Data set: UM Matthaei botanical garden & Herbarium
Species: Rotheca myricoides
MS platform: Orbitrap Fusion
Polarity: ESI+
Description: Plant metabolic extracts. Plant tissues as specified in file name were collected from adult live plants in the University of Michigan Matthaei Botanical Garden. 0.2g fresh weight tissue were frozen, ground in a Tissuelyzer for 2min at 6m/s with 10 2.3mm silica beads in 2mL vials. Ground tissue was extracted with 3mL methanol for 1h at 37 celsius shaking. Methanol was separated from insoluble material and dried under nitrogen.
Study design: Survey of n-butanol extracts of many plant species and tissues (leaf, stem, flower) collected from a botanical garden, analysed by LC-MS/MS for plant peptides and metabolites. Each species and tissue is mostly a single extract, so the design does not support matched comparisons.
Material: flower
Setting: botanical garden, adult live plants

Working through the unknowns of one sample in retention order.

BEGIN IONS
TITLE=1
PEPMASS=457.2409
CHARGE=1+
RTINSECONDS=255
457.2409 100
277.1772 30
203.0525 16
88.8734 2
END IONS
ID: Precursor loses C6H12O6 to 277.1772. Ion C21H38NaO9+, likely [M+Na]+ of C21H38O9; structure open.

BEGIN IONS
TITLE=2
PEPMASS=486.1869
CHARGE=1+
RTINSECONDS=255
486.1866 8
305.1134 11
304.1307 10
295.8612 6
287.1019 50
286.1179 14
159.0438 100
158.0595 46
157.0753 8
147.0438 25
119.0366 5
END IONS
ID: Formula candidates: C24H28N3O8+ (89% of fragment height). If right, neutral C24H27N3O8, [M+H]+. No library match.

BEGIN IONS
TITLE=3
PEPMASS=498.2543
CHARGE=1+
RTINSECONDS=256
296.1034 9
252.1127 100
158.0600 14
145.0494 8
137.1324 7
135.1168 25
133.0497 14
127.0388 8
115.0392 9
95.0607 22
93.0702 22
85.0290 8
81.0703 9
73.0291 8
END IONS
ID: Ion C21H40NO12+, likely [M+NH4]+ of C21H36O12; structure open.

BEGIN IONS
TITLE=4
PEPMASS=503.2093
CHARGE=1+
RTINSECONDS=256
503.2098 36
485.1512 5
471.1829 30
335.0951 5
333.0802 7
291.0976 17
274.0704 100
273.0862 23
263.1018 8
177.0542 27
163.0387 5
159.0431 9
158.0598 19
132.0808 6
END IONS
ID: Precursor loses CH4O to 471.1829. Ion formula C21H36NaO12+; adduct and structure open. A better scan would help confirm this.

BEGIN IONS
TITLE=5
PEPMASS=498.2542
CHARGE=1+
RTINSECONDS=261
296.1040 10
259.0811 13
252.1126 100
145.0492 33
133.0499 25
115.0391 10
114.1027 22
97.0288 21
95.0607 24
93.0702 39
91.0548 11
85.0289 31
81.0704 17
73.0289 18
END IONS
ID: Ion C21H40NO12+, likely [M+NH4]+ of C21H36O12; structure open.

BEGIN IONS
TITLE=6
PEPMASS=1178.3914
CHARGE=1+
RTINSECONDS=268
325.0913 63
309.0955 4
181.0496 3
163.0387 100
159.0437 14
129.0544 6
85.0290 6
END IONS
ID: Ion C54H68NO28+, likely [2M+NH4]+ of C27H32O14; structure open. Another ion of the same compound would help confirm this.

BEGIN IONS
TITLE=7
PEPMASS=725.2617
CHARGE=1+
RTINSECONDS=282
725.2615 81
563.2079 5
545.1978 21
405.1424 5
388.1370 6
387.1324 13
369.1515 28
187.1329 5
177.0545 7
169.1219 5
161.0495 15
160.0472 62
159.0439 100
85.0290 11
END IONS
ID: Precursor loses C6H12O6 to 545.1978. Ion C32H46NaO17+, likely [M+Na]+ of C32H46O17; structure open. A better scan would help confirm this.

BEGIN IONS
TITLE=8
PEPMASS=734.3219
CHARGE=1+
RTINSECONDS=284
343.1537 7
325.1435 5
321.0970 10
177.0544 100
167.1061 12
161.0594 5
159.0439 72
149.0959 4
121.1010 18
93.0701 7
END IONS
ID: Low-mass fragments fit 121.1010 C9H13+, 93.0701 C7H9+. No confident formula. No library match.
